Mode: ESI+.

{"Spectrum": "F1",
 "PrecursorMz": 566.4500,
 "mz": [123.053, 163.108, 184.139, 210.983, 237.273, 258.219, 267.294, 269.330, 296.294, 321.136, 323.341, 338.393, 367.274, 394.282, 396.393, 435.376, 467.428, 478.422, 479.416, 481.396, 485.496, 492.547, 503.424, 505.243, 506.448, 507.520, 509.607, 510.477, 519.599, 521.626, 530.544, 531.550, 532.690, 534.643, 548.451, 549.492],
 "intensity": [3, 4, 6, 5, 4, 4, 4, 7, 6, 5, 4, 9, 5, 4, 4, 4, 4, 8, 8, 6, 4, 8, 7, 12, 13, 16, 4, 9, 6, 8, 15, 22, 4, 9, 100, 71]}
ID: Best ion formula, uncertain: C30H65NO6P+. This scan alone may not settle the call. Eluted at 2676 s.

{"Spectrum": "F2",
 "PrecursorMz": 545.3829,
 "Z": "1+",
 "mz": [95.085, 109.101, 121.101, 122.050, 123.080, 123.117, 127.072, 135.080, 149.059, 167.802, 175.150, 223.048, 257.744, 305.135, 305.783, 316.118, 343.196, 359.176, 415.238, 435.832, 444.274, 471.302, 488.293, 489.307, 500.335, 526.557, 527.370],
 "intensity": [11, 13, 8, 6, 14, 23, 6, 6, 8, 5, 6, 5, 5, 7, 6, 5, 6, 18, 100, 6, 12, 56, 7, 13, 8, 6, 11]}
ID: Losses from the precursor: H2O to 527.370. Small ions: 109.101 C8H13+. Formula candidates: C34H49N4O2+ (score 0.13, explains 78%). Eluted at 2613 s.

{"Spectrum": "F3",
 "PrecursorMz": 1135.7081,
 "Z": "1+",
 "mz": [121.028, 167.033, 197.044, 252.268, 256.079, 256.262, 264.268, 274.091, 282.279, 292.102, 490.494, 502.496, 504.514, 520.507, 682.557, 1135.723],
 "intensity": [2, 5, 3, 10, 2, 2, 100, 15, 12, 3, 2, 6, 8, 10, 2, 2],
 "ann": ["", "C8H7O4+", "", "C17H34N+", "", "", "C18H34N+", "C11H16NO7+", "C18H36NO+", "", "", "C34H64NO+", "C34H66NO+", "", "", ""]}
ID: [M+H-H2O]+ of C57H104N2O21; a weak lead is GM3 d18:1/16:0, CCCCCCCCCCCCCC=CC(O)C(COC1OC(CO)C(OC2OC(CO)C(O)C(OC3(C(=O)O)CC(O)C(NC(C)=O)C(C(O)C(O)CO)O3)C2O)C(O)C1O)NC(=O)CCCCCCCCCCCCCCC or something close to it. Class: Sphingolipids. Eluted at 2664 s.
Chance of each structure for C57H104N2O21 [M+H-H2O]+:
- GM3 d18:1/16:0, CCCCCCCCCCCCCC=CC(O)C(COC1OC(CO)C(OC2OC(CO)C(O)C(OC3(C(=O)O)CC(O)C(NC(C)=O)C(C(O)C(O)CO)O3)C2O)C(O)C1O)NC(=O)CCCCCCCCCCCCCCC: 0.20
- none of these: 0.80

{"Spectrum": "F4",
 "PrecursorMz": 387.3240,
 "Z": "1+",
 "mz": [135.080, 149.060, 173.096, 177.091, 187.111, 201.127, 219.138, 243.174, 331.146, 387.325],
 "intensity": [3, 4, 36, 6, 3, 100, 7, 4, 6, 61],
 "ann": ["", "C9H9O2+", "C12H13O+", "C11H13O2+", "", "C14H17O+", "C14H19O2+", "", "", "C26H43O2+ precursor"]}
ID: Best ion formula, uncertain: C26H43O2+. Eluted at 2605 s.

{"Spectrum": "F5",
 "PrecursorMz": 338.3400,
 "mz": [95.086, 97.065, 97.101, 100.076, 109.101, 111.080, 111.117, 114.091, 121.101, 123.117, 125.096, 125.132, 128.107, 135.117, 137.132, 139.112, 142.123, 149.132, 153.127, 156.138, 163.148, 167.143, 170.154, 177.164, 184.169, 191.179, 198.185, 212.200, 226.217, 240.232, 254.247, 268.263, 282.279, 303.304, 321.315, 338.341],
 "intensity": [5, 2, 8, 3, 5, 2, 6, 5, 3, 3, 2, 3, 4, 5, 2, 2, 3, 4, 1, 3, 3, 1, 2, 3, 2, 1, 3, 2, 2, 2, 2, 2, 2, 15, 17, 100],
 "ann": ["C7H11+", "C6H9O+", "C7H13+", "C5H10NO+", "C8H13+", "C7H11O+", "C8H15+", "C6H12NO+", "C9H13+", "C9H15+", "C8H13O+", "C9H17+", "C7H14NO+", "C10H15+", "C10H17+", "C9H15O+", "C8H16NO+", "C11H17+", "C10H17O+", "C9H18NO+", "C12H19+", "C11H19O+", "C10H20NO+", "C13H21+", "C11H22NO+", "", "C12H24NO+", "C13H26NO+", "C14H28NO+", "C15H30NO+", "C16H32NO+", "C17H34NO+", "C18H36NO+", "C22H39+", "C22H41O+", "C22H44NO+ precursor"]}
ID: Tentatively the lipid FA 22:1 amide (C22H43NO, [M+H]+). Eluted at 2621 s.

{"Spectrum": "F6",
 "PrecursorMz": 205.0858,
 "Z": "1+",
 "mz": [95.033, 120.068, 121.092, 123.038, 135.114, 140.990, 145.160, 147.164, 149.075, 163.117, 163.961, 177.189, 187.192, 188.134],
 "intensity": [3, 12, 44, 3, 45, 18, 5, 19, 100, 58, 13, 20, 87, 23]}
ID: Composition C12H13O3+; not identified further. This scan alone may not settle the call. Much of the strong signal is not assigned to this ion. Eluted at 2657 s.

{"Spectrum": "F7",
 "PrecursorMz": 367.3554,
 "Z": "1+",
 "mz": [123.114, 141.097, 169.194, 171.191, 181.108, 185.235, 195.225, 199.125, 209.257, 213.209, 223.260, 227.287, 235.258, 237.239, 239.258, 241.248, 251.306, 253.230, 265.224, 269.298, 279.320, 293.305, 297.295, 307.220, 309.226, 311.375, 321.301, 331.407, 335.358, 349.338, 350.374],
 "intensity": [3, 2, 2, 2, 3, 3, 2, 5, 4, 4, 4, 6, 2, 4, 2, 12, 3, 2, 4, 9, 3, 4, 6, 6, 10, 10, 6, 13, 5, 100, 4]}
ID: Composition C24H47O2+; not identified further. This scan alone may not settle the call. Much of the strong signal is not assigned to this ion. Eluted at 2603 s.

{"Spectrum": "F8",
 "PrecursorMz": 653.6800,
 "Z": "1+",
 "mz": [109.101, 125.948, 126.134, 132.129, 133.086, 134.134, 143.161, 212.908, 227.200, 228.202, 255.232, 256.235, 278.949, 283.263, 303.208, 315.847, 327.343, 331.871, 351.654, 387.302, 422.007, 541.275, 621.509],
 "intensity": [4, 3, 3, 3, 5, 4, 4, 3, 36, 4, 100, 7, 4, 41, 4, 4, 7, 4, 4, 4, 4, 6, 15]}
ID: Formula candidates: C43H89O3+ (score 0.42, explains 48%). Eluted at 2623 s.

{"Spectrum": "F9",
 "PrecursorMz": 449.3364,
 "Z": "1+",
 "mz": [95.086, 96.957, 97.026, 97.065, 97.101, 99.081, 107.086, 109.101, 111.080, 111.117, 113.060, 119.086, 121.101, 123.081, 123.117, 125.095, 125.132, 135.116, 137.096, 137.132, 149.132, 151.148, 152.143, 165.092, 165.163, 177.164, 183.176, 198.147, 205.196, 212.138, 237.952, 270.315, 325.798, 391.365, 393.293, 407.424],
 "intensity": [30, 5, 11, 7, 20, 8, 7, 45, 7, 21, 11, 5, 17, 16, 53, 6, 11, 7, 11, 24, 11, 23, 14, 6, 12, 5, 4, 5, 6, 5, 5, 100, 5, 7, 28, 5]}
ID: Small ions: 125.132 C9H17+, 121.101 C9H13+, 119.086 C9H11+, 111.117 C8H15+, 107.086 C8H11+, 97.101 C7H13+, 95.086 C7H11+. Formula candidates: C26H45N2O4+ (score 0.33, explains 96%). Eluted at 2647 s.

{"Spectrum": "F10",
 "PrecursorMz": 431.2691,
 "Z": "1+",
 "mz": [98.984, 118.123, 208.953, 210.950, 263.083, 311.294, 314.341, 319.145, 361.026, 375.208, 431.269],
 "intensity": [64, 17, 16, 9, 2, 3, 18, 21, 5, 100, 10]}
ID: Losses from the precursor: C4H8 to 375.208. Small ions: 118.123 C6H16NO+. Eluted at 2633 s.

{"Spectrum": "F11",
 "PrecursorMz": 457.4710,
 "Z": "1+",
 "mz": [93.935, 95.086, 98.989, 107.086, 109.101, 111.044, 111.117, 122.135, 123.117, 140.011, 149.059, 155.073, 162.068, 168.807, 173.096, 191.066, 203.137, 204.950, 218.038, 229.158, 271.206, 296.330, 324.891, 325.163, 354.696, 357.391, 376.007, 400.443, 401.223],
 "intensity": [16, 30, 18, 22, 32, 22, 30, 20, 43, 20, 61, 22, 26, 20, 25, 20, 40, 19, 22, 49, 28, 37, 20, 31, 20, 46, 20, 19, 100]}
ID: Small ions: 123.117 C9H15+, 111.117 C8H15+, 109.101 C8H13+, 107.086 C8H11+. Eluted at 2628 s.

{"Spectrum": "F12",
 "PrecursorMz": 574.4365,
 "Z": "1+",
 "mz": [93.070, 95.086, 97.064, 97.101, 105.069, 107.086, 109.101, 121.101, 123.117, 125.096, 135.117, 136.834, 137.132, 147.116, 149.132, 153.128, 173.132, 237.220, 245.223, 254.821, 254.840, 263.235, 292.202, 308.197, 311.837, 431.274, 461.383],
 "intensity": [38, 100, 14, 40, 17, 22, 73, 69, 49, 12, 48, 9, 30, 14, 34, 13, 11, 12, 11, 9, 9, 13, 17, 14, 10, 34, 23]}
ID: Small ions: 107.086 C8H11+, 97.101 C7H13+, 95.086 C7H11+. Eluted at 2626 s.

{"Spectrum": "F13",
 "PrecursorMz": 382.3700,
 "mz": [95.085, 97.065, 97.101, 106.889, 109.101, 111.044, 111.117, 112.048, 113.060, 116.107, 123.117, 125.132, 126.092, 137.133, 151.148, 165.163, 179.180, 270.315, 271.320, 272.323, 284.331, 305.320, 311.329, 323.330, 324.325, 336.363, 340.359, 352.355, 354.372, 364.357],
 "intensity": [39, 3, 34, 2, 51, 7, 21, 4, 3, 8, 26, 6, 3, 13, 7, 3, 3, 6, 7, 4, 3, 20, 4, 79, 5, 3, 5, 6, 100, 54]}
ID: Formula candidates: C24H48NO2+ (score 0.75, explains 95%). Top candidate: [M+H]+ of C24H47NO2. Assuming C24H48NO2+: peaks explained: 364.357 C24H46NO+, 354.372 C23H48NO+, 352.355 C23H46NO+, 340.359 C22H46NO+, 324.325 C21H42NO+, 323.330 C22H43O+, 311.329 C21H43O+, 305.320 C22H41+, 270.315 C18H40N+, 151.148 C11H19+, 137.133 C10H17+, 125.132 C9H17+, 123.117 C9H15+, 116.107 C6H14NO+, 111.117 C8H15+, 111.044 C6H7O2+, 109.101 C8H13+, 97.101 C7H13+, 95.085 C7H11+. Eluted at 2589 s.

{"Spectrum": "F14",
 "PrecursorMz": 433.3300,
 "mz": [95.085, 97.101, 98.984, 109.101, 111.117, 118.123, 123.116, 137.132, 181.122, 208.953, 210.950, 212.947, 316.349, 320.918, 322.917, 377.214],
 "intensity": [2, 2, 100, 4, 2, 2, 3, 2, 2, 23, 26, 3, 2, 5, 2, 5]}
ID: Best ion formula, uncertain: C27H45O4+. This scan alone may not settle the call. Much of the strong signal is not assigned to this ion. Eluted at 2649 s.

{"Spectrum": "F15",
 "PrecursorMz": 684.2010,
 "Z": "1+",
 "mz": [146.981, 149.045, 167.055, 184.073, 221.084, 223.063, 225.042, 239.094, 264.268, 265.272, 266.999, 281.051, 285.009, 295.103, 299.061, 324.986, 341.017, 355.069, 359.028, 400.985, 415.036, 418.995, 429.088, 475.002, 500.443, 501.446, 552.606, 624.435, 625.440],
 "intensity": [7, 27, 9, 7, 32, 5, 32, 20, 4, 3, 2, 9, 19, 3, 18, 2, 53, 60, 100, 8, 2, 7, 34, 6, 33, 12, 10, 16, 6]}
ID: Reads as siloxane background ion. Eluted at 2591 s.

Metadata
Organism or sample type: Homo sapiens
MS platform: LTQ Orbitrap Velos
Preparation in this study: MPLEx chloroform/methanol extraction of cells, lipid (organic) phase dried; LC-MS/MS lipidomics in positive mode on a C18 HSS T3 column, LTQ Orbitrap Velos.
Method: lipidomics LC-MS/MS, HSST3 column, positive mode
Time: 24 h
Treatment: icMERS-CoV infection
Material: primary lung fibroblasts
Dataset: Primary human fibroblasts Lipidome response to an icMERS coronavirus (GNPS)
